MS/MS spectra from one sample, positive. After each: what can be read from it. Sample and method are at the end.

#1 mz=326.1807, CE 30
intense (> 30 %): 85.028 [C4H5O2+] 98.984. moderate (5–30 %): 83.086 [C6H11+] 87.044 [C4H7O2+] 89.060 [C4H9O2+] 97.028 [C5H5O2+] 101.096 [C6H13O+] 115.075 [C6H11O2+] 127.039 [C6H7O3+] 133.086 145.049 [C6H9O4+] 147.101 [C7H15O3+] 163.060 [C6H11O5+] 174.992. faint (≤ 5 %): 69.034 [C4H5O+] 91.039 [C3H7O3+] 109.028 250.998.
ID: Likely formula C13H24O8 ([M+NH4]+, ion C13H28NO8+). Confidence 0.97. Retention 388 s.

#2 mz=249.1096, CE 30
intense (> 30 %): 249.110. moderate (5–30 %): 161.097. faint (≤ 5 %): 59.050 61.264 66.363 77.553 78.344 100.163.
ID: Ion formula C12H18NaO4+; adduct and structure open. Another ion of the same compound would help confirm this. Retention 392 s.

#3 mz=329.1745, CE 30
intense (> 30 %): 98.984 267.174 [C19H23O+] 285.185 [C19H25O2+] 329.175 [precursor]. moderate (5–30 %): 107.085 [C8H11+] 145.101 [C11H13+] 174.992 176.989 183.117 [C14H15+] 239.179 [C18H23+] 252.996 268.177 283.169 [C19H23O2+]. faint (≤ 5 %): 68.985 81.070 89.059 93.070 95.085 [C7H11+] 105.069 109.101 [C8H13+] 116.994 119.085 129.069 131.085 [C10H11+] 143.085 155.085 [C12H11+] 157.101 [C12H13+] 169.101 195.116 197.132 211.147 237.163 311.163 [C20H23O3+].
ID: Ion formula probably C20H25O4+. Confidence 0.87. Retention 396 s.

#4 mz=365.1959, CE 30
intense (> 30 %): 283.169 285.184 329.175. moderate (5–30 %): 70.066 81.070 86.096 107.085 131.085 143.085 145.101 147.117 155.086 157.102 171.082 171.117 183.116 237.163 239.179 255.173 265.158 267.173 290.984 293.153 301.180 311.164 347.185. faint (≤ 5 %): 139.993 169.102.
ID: Mass differences fit H2O to 347.185, 2 H2O to 329.175, CH2O2 + H2O to 301.180. Fragments with one fitting formula: 171.117 C13H15+, 157.102 C12H13+, 155.086 C12H11+, 147.117 C11H15+, 145.101 C11H13+, 143.085 C11H11+, 131.085 C10H11+, 107.085 C8H11+, 86.096 C5H12N+, 81.070 C6H9+, 70.066 C4H8N+. Ranked ion formulas (unconfirmed): C21H25N4O2+ (91% of fragment height). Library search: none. Retention 397 s.

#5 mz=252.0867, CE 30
intense (> 30 %): 120.081 [C8H10N+ phenylalanine immonium] 206.081 [C11H12NO3+]. moderate (5–30 %): 98.984 118.065 [C8H8N+] 146.060 [C9H8NO+] 188.070 [C11H10NO2+] 207.085. faint (≤ 5 %): 121.084 136.075 [C8H10NO+] 168.066 234.075.
ID: Likely n-carboxyacetyl-d-phenylalanine, O=C(O)CC(=O)NC(Cc1ccccc1)C(=O)O (C12H13NO5, [M+H]+). Class: Carboxylic acids and derivatives. Confidence 0.74. Retention 397 s.
Chance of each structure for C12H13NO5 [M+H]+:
  n-carboxyacetyl-d-phenylalanine, O=C(O)CC(=O)NC(Cc1ccccc1)C(=O)O: 74%
  other: 26%

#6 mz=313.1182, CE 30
intense (> 30 %): 126.055 [C6H8NO2+] 284.067 313.117 [precursor]. moderate (5–30 %): 121.028 [C7H5O2+] 130.065 [C9H8N+] 136.039 [C7H6NO2+] 138.055 [C7H8NO2+] 144.081 [C10H10N+] 146.060 [C9H8NO+] 167.033 [C8H7O4+] 170.060 [C11H8NO+] 184.060 [C8H10NO4+] 188.070 [C11H10NO2+] 195.028 267.066 [C16H11O4+] 283.060 295.059. faint (≤ 5 %): 59.928 65.990 95.085 118.064 145.028 [C9H5O2+] 165.841 182.045 [C8H8NO4+] 239.071 270.052 285.073 299.260.
ID: Likely formula C17H16N2O4 ([M+H]+, ion C17H17N2O4+). Confidence 0.87. Retention 398 s.
Chance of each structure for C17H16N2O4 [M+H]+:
  Calipyridone C, Cc1cc(O)cc(=O)n1C(Cc1c[nH]c2ccccc12)C(=O)O: 52%
  other: 48%

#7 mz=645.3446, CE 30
intense (> 30 %): 72.081 [C4H10N+] 86.096 [C5H12N+] 129.102 [C6H13N2O+] 241.081 [C10H13N2O5+] 369.177 415.181 [C17H27N4O8+] 528.266 [C23H38N5O9+] 645.345 [precursor]. moderate (5–30 %): 55.055 [C4H7+] 84.044 [C4H6NO+] 102.055 [C4H8NO2+] 167.082 [C8H11N2O2+] 187.071 [C7H11N2O4+] 195.076 [C9H11N2O3+] 213.087 223.071 [C10H11N2O4+] 231.097 [C9H15N2O5+] 231.170 [C11H23N2O3+] 259.092 [C10H15N2O6+] 270.109 [C11H16N3O5+] 298.103 [C12H16N3O6+] 316.114 [C12H18N3O7+] 351.167 387.187 397.172 [C17H25N4O7+] 500.272 [C22H38N5O8+] 510.256 [C23H36N5O8+]. faint (≤ 5 %): 69.070 [C5H9+] 157.097 [C7H13N2O2+] 175.108 [C7H15N2O3+] 185.165 [C10H21N2O+] 286.141 415.234 482.261 529.271 627.337.
ID: Ion formula probably C28H49N6O11+. Confidence 0.55. Retention 398 s.
Chance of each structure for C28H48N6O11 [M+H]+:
  CC(C)CC(NC(=O)C(N)CCC(=O)O)C(=O)NC(C)C(=O)NC(C(=O)NC(C(=O)NC(CC(=O)O)C(=O)O)C(C)C)C(C)C: 15%
  other: 85%

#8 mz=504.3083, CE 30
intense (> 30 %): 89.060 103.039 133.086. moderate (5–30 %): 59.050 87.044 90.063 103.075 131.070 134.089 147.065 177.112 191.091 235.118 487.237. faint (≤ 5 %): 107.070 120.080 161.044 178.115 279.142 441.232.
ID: Likely undecaethylene glycol, OCCOCCOCCOCCOCCOCCOCCOCCOCCOCCOCCO (C22H46O12, [M+H]+). Class: Organooxygen compounds. The selected precursor is its M+1 isotope peak. Confidence 0.90. The spectrum may be mixed. Retention 402 s.

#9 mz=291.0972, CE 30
intense (> 30 %): 130.065 [C9H8N+] 159.091 [C10H11N2+] 188.070 [C11H10NO2+] 227.081 [C13H11N2O2+] 245.092 [C13H13N2O3+]. moderate (5–30 %): 132.081 [C9H10N+] 146.060 [C9H8NO+] 170.060 [C11H8NO+] 184.076 [C12H10NO+] 185.071 [C11H9N2O+] 200.070 [C12H10NO2+] 201.102 [C12H13N2O+] 245.067 246.095 255.077 [C14H11N2O3+] 273.088 [C14H13N2O4+] 291.097 [precursor]. faint (≤ 5 %): 51.020 86.097 112.011 139.038 142.065 [C10H8N+] 160.095 181.073 187.087 [C11H11N2O+].
ID: Tentatively Malonyltryptophan, O=C(O)CC(=O)NC(Cc1c[nH]c2ccccc12)C(=O)O (C14H14N2O5, [M+H]+). Class: Carboxylic acids and derivatives. Confidence 0.67. Retention 405 s.
Chance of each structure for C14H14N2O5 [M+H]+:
  Malonyltryptophan, O=C(O)CC(=O)NC(Cc1c[nH]c2ccccc12)C(=O)O: 67%
  other: 33%

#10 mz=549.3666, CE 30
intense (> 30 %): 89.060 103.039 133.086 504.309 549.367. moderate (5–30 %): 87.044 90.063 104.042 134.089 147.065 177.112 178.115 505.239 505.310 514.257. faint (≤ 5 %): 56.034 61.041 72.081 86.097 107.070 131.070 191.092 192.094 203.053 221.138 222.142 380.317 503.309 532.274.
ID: Likely formula C24H50O12 ([M+NH4]+, ion C24H54NO12+). Class: Organooxygen compounds. The selected precursor is its M+1 isotope peak. Confidence 0.88. Retention 405 s.

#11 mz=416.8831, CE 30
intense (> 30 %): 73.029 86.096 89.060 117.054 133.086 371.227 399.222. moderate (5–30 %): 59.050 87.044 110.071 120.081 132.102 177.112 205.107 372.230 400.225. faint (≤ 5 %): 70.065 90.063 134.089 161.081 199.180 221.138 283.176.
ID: Fragments with one fitting formula: 132.102 C6H14NO2+, 120.081 C8H10N+, 117.054 C5H9O3+, 110.071 C5H8N3+, 89.060 C4H9O2+, 87.044 C4H7O2+, 86.096 C5H12N+, 73.029 C3H5O2+, 59.050 C3H7O+. Commonly read as 120.081 (phenylalanine immonium), 89.060 (polyethylene glycol unit), 86.096 (leucine or isoleucine immonium), though other structures fit. No confident formula. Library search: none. The spectrum may be mixed. Retention 413 s.

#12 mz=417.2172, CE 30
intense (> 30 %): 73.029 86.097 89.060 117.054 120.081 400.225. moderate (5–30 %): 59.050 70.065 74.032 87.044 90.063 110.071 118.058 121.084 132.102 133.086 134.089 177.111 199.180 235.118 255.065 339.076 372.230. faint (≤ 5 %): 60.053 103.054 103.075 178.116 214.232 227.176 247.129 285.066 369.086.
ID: Fragments with one fitting formula: 132.102 C6H14NO2+, 120.081 C8H10N+, 117.054 C5H9O3+, 110.071 C5H8N3+, 89.060 C4H9O2+, 87.044 C4H7O2+, 86.097 C5H12N+, 73.029 C3H5O2+, 70.065 C4H8N+, 59.050 C3H7O+. Commonly read as 120.081 (phenylalanine immonium), 110.071 (histidine immonium), 89.060 (polyethylene glycol unit), though other structures fit. No confident formula. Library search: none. The spectrum may be mixed. Retention 414 s.

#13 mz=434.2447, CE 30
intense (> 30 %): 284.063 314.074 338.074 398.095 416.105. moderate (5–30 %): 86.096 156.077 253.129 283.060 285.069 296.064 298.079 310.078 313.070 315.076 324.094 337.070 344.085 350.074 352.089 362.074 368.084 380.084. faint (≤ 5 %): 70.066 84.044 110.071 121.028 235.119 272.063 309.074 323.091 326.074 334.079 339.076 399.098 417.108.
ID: Fragments with one fitting formula: 156.077 C6H10N3O2+, 86.096 C5H12N+. No confident formula. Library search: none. The spectrum may be mixed. Retention 415 s.

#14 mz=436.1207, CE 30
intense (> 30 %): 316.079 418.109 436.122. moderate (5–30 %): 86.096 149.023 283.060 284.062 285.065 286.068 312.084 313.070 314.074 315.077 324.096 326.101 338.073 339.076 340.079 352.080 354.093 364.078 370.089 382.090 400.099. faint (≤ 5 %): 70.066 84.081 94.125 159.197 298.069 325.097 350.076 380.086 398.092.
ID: Likely iron adduct ion: FeC17H32O7S+. Confidence 0.73. Retention 415 s.

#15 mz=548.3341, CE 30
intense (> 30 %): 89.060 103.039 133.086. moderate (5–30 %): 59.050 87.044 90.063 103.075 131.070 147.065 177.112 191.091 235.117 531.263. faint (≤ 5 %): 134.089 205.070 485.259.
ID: Likely dodecaethylene glycol, OCCOCCOCCOCCOCCOCCOCCOCCOCCOCCOCCOCCO (C24H50O13, [M+H]+). Class: Organooxygen compounds. The selected precursor is its M+1 isotope peak. Confidence 0.76. The spectrum may be mixed. Retention 417 s.

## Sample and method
MS platform: Thermo Scientific Q Exactive Plus
